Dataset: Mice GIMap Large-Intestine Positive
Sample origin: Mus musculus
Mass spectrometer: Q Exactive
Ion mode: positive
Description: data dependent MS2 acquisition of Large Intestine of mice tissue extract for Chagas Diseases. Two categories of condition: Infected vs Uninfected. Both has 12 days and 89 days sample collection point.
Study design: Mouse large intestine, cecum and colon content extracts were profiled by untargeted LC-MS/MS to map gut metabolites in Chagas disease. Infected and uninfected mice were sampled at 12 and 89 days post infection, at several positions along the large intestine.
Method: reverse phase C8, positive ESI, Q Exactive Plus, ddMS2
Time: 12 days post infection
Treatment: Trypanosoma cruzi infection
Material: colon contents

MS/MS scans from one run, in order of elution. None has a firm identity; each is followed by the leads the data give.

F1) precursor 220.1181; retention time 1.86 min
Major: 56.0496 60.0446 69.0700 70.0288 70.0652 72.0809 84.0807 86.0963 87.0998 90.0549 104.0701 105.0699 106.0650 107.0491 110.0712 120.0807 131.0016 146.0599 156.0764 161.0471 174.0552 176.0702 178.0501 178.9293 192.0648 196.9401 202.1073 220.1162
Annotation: Neutral losses: H2O to 202.1073. Tentative composition C9H18NO5+. Estimated probability 0.85.
Structure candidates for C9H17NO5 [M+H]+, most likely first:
  pantothenic acid, CC(C)(CO)C(O)C(=O)NCCC(=O)O 0.28
  Hyacinthacine c4, CC1C(O)C(O)C2C(O)C(O)C(CO)N12 0.10
  other 0.62

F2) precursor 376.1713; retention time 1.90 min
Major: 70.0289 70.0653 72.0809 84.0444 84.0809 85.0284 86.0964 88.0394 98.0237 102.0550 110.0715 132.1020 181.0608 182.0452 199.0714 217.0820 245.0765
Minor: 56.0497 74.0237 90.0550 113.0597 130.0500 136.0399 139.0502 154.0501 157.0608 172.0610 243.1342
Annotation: Fragment formulas: 245.0765 C9H13N2O6+, 217.0820 C8H13N2O5+, 86.0964 C5H12N+, 84.0444 C4H6NO+. Tentatively Asp-Glu-Leu, CC(C)CC(NC(=O)C(CCC(=O)O)NC(=O)C(N)CC(=O)O)C(=O)O or a related isomer (C15H25N3O8, [M+H]+). Estimated probability 0.51.
Structure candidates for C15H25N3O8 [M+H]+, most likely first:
  Asp-Glu-Ile, CCC(C)C(NC(=O)C(CCC(=O)O)NC(=O)C(N)CC(=O)O)C(=O)O 0.09
  Asp-Glu-Leu, CC(C)CC(NC(=O)C(CCC(=O)O)NC(=O)C(N)CC(=O)O)C(=O)O 0.08
  other 0.83

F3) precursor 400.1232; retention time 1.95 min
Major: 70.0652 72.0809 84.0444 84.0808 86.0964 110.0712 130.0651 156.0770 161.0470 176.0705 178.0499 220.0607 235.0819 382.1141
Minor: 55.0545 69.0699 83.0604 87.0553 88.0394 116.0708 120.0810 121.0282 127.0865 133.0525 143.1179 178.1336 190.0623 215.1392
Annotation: Neutral losses: C6H12O6 to 220.0607. Low-mass fragments fit 156.0770 C6H10N3O2+, 110.0712 C5H8N3+, 86.0964 C5H12N+, 72.0809 C4H10N+, 70.0652 C4H8N+. Formula candidates: C14H24N3NaO7P+ (score 0.23, explains 100%).

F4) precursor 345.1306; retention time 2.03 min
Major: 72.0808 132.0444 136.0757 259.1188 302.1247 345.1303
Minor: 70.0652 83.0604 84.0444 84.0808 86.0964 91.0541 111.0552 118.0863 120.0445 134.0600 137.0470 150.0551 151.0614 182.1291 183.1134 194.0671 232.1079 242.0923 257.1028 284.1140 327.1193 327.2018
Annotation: Neutral losses: H2O to 327.1193, HNCO to 302.1247. Formula candidates: C15H17N6O4+ (score 0.77, explains 100%). Top candidate: [M+H]+ of C15H16N6O4. If C15H17N6O4+: main product ions: 136.0757 C8H10NO+, 132.0444 C8H6NO+.

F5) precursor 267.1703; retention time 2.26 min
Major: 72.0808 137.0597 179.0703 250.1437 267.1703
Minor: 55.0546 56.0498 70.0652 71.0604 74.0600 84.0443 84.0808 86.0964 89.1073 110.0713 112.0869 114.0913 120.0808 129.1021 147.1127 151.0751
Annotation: Neutral losses: NH3 to 250.1437. Peaks explained: 250.1437 C14H20NO3+, 179.0703 C10H11O3+, 137.0597 C8H9O2+, 72.0808 C4H10N+, 70.0652 C4H8N+. Likely COc1cc(CCC(=O)NCCCCN)ccc1O (C14H22N2O3, [M+H]+). Estimated probability 0.77.
Structure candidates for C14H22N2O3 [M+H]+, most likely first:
  COc1cc(CCC(=O)NCCCCN)ccc1O 0.77
  other 0.23

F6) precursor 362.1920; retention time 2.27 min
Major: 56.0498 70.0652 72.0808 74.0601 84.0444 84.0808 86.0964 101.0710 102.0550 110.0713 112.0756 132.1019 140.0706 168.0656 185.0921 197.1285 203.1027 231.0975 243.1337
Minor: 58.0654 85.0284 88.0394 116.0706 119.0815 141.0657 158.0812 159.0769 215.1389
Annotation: Fragments: 231.0975 C9H15N2O5+, 203.1027 C8H15N2O4+. Tentatively Thr-Glu-Ile, CCC(C)C(NC(=O)C(CCC(=O)O)NC(=O)C(N)C(C)O)C(=O)O or a related isomer (C15H27N3O7, [M+H]+). Estimated probability 0.52.
Structure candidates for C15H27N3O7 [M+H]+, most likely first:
  Thr-Glu-Leu, CC(C)CC(NC(=O)C(CCC(=O)O)NC(=O)C(N)C(C)O)C(=O)O 0.25
  Thr-Glu-Ile, CCC(C)C(NC(=O)C(CCC(=O)O)NC(=O)C(N)C(C)O)C(=O)O 0.09
  other 0.66

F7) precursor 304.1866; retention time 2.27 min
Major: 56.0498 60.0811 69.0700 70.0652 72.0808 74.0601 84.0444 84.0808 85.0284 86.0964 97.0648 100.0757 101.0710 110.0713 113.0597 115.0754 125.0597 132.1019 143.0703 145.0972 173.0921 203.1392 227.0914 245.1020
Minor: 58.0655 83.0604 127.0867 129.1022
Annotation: Likely formula C13H25N3O5 ([M+H]+, ion C13H26N3O5+). A better scan would help confirm this. Estimated probability 0.92.
Structure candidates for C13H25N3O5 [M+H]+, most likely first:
  Thr-Ala-Ile, CCC(C)C(NC(=O)C(C)NC(=O)C(N)C(C)O)C(=O)O 0.21
  Ala-Thr-Ile, CCC(C)C(NC(=O)C(NC(=O)C(C)N)C(C)O)C(=O)O 0.03
  other 0.76

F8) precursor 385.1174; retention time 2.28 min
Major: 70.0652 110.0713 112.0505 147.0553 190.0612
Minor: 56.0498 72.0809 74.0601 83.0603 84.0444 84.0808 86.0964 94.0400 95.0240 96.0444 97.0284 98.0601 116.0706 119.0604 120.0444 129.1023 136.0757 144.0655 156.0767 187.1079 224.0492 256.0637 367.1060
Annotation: Formula candidates: C15H21N4O6S+ (score 0.70, explains 100%); C18H18ClN6O2+ (score 0.30, explains 93%). Top candidate: [M+H]+ of C15H20N4O6S. If C15H21N4O6S+: peaks explained: 190.0612 C9H8N3O2+, 112.0505 C4H6N3O+.
